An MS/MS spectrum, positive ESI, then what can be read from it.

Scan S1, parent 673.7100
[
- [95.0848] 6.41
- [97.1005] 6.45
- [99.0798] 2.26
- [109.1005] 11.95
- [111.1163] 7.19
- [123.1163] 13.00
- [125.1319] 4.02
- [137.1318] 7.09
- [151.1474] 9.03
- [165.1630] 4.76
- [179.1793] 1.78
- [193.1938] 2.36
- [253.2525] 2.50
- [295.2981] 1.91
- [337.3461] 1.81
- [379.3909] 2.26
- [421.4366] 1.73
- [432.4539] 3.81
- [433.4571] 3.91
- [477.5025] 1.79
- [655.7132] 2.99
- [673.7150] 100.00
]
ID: Low-mass fragments fit 165.1630 C12H21+, 151.1474 C11H19+, 137.1318 C10H17+, 123.1163 C9H15+, 111.1163 C8H15+, 109.1005 C8H13+, 97.1005 C7H13+, 95.0848 C7H11+. Eluted at 72.0 min.

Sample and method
Sample origin: Homo sapiens
Instrument: LTQ Orbitrap Velos
This injection: treatment: icMERS-CoV infection; material: primary human microvascular endothelial cells; extract: MPLEx chloroform phase (lipids); method: lipidomics, positive mode, HSS T3 column, LTQ Orbitrap Velos; time: 48 h
Data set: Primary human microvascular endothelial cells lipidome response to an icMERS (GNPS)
